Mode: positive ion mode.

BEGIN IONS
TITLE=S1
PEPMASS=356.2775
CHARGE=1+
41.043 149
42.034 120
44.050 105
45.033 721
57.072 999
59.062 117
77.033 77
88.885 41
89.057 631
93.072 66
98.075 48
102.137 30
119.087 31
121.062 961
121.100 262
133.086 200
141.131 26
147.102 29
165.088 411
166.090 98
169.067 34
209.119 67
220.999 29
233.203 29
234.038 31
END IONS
Ion formula probably C20H38NO4+. This scan alone may not settle the call. Much of the strong signal is not assigned to this ion. Retention 82 s.

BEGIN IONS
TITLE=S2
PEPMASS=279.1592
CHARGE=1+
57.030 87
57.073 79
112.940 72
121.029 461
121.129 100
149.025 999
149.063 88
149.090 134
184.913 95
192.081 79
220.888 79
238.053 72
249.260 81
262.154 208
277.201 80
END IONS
C16H23O4+; most likely C16H22O4 as [M+H]+. No structure assigned. Retention 83 s.

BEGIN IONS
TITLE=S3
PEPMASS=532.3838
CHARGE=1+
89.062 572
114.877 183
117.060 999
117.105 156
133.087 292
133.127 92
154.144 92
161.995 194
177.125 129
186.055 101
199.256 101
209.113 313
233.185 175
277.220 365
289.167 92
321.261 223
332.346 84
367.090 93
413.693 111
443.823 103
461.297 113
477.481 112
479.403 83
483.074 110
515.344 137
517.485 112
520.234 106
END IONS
Ion formula probably C28H54NO8+. Much of the strong signal is not assigned to this ion. Retention 84 s.

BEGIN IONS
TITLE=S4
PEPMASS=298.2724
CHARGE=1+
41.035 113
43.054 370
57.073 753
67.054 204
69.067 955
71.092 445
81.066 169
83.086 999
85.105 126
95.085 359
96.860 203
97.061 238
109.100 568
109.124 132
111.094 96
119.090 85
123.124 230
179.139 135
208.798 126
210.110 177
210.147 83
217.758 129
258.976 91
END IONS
Ion formula probably C18H36NO2+. This scan alone may not settle the call. Much of the strong signal is not assigned to this ion. Retention 87 s.

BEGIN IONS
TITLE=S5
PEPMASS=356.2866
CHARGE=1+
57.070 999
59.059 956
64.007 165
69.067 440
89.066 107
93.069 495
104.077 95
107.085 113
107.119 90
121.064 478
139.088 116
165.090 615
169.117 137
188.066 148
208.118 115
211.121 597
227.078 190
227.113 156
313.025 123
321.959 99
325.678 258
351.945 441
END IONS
No annotation. Retention 89 s.

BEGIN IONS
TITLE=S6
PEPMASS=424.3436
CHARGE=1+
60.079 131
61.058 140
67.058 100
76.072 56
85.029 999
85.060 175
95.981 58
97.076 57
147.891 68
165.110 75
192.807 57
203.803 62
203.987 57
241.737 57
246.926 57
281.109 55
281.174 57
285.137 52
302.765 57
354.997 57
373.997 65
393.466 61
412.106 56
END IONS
Ion formula probably C25H46NO4+. Class: Fatty Acyls. Retention 90 s.
Peak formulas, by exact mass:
85.029: C4H5O2+
281.174: C16H25O4+

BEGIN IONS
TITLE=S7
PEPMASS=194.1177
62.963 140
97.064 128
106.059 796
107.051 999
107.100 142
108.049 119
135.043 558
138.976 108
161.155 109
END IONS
Ion formula probably C11H16NO2+. Retention 95 s.

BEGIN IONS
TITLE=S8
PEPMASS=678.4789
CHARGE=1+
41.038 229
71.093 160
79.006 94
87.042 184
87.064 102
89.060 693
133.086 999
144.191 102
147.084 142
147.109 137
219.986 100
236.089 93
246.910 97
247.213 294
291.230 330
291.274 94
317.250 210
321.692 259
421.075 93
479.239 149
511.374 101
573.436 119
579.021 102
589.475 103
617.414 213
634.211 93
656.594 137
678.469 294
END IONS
Ion formula probably C35H68NO11+. Retention 98 s.
Peak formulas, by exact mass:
41.038: C3H5+
89.060: C4H9O2+
133.086: C6H13O3+
291.230: C19H31O2+
573.436: C32H61O8+
617.414: C32H59NO10+•
678.469: C35H68NO11+ (precursor)

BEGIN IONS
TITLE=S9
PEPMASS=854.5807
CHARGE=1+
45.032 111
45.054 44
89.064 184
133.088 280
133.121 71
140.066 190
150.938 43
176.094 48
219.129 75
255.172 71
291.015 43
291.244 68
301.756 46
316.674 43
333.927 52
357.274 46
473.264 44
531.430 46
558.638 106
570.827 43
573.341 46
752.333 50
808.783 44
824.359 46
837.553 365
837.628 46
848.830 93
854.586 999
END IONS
Neutral losses: NH3 to 837.553. Retention 99 s.

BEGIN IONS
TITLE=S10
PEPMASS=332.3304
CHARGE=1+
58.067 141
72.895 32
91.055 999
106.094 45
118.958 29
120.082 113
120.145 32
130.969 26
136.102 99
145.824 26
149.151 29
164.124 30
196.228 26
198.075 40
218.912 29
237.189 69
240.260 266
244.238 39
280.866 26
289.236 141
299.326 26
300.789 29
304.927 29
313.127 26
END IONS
Ion formula probably C23H42N+. Class: Benzene and substituted derivatives. Retention 100 s.
Peak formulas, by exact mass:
91.055: C7H7+
Ranked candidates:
Benzyl-dimethyl-tetradecylammonium, CCCCCCCCCCCCCC[N+](C)(C)Cc1ccccc1 as [M]+, p=0.22
N-benzylhexadecan-1-amine, CCCCCCCCCCCCCCCCNCc1ccccc1 as [M+H]+, p=0.05
something else, p=0.73

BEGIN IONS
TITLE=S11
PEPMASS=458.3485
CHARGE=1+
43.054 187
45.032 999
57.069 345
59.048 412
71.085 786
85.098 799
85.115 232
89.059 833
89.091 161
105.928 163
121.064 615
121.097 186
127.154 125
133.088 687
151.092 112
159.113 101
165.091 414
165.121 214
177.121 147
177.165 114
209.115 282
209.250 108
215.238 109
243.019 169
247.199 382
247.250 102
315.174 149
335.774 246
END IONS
Ion formula probably C25H48NO6+. Retention 104 s.

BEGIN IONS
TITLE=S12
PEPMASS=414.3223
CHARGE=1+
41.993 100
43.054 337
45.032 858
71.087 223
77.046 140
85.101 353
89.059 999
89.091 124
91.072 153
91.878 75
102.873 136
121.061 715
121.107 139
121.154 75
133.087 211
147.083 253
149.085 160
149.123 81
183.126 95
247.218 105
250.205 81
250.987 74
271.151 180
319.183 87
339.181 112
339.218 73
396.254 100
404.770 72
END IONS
Ion formula probably C23H44NO5+. This scan alone may not settle the call. Retention 104 s.

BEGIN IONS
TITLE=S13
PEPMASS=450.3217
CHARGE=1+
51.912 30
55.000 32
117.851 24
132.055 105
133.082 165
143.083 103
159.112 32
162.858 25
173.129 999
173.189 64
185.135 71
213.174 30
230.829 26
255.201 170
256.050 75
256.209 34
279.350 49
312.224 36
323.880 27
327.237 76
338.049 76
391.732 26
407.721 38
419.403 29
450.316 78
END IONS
The ion is C26H44NO5+. This scan alone may not settle the call. Much of the strong signal is not assigned to this ion. Retention 106 s.

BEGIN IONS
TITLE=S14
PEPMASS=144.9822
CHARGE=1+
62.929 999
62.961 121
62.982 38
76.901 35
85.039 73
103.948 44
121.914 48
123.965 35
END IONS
Likely inorganic or metal-containing ion. This scan alone may not settle the call. Retention 110 s.

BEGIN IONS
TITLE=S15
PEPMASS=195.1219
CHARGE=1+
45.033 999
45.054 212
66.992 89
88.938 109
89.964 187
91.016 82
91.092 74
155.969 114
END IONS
Tentative formulas, best first: C8H19O5+ (score 0.15, explains 29%). Retention 115 s.

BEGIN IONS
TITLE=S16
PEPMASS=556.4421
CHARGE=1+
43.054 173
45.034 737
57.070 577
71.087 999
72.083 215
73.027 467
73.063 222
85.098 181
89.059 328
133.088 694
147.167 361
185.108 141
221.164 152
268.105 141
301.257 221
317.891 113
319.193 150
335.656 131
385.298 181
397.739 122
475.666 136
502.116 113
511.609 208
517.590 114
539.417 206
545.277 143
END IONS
The ion is C28H62NO9+. Retention 121 s.

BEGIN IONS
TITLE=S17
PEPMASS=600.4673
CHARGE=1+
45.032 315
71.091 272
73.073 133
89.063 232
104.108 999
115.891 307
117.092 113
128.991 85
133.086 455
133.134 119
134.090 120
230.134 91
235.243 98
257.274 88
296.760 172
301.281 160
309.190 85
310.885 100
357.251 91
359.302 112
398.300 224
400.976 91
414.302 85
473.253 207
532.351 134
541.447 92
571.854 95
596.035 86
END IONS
Ion formula probably C30H66NO10+. Much of the strong signal is not assigned to this ion. Retention 121 s.

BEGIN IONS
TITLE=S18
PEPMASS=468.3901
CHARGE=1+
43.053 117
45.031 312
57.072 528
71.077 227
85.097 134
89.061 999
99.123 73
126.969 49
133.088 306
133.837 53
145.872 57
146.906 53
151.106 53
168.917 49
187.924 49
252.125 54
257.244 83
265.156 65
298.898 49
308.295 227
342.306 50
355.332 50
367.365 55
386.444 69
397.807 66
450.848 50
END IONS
Ion formula probably C24H54NO7+. This scan alone may not settle the call. Much of the strong signal is not assigned to this ion. Retention 123 s.

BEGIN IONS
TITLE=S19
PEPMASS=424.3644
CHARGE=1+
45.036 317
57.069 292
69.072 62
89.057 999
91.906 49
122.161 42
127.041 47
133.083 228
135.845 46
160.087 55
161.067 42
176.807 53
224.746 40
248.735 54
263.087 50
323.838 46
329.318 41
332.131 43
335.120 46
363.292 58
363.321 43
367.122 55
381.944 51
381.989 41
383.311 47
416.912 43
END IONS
The ion is C22H50NO6+. This scan alone may not settle the call. Much of the strong signal is not assigned to this ion. Retention 123 s.

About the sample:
Preparation in this study: Urine frozen at -80 C; analysed by Q-TOF LC-MS/MS in positive mode; pooled group samples injected at two volumes.
Run type: pooled QC
Method: Q-TOF LC-MS/MS positive mode
Data set: Metabolomics Workbench ST000329 - GNPS - Minimal change disease and focal segmental sclerosis in urine
Tags: Metabolomics Workbench, ST000329, Metabolomics
